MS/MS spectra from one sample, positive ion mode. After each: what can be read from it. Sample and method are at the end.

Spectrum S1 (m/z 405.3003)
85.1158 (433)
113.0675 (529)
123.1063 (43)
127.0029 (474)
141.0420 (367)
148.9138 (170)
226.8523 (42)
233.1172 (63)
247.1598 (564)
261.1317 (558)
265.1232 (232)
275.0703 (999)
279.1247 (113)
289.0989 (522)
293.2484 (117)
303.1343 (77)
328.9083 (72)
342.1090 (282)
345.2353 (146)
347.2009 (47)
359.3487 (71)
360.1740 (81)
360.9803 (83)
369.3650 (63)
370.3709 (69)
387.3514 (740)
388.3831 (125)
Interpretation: Tentative composition C25H41O4+. A better scan would help confirm this. Some main peaks are unassigned, so the spectrum may be mixed. Elutes at 31.7 min.

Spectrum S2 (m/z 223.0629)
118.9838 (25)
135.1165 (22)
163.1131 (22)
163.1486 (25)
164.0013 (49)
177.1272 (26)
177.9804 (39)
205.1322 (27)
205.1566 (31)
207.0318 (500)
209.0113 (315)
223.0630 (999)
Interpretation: Likely siloxane background ion. (p = 0.95). Elutes at 32.3 min.

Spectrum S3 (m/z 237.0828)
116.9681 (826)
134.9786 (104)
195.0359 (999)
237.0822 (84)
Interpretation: Reads as calcium adduct ion (CaC8H21O3S+). (p = 0.93). Elutes at 32.7 min.

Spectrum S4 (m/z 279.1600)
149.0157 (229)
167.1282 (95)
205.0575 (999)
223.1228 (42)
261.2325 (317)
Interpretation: Tentative composition C16H23O4+. A better scan would help confirm this. Some main peaks are unassigned, so the spectrum may be mixed. Elutes at 33.3 min.

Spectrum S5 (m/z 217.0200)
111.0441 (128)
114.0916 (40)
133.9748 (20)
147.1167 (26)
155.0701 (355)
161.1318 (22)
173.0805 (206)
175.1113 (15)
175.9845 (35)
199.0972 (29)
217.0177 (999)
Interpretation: Formula: undetermined. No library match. Elutes at 33.3 min.

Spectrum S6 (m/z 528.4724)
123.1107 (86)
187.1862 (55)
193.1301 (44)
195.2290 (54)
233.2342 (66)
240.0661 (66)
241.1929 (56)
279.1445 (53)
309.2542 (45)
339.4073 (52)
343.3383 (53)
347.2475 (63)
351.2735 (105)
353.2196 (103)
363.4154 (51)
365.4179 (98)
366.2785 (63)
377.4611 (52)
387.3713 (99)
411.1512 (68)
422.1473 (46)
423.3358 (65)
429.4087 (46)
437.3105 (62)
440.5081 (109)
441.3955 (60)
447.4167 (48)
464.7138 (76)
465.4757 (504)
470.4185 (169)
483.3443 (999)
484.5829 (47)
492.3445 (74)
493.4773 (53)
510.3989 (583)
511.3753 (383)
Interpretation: Tentative composition C30H62N3O4+. A better scan would help confirm this. Some main peaks are unassigned, so the spectrum may be mixed. Elutes at 35.2 min.

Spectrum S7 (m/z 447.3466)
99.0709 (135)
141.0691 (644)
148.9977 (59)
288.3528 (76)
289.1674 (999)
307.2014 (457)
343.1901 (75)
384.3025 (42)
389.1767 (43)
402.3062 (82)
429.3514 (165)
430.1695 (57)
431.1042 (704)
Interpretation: Tentative composition C28H47O4+. Another ion of the same compound would help confirm this. Some main peaks are unassigned, so the spectrum may be mixed. Elutes at 35.6 min.

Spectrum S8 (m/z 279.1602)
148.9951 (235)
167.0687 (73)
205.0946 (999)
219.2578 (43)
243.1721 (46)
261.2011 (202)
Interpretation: Tentative composition C16H23O4+. Some main peaks are unassigned, so the spectrum may be mixed. Elutes at 36.0 min.

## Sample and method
Sample origin: Mus musculus
Acquired on: LTQ Orbitrap Velos
This injection: method: lipidomics LC-MS/MS positive mode, LTQ Orbitrap Velos; material: lung; treatment: mock infection (PBS); time: 1 days
Dataset: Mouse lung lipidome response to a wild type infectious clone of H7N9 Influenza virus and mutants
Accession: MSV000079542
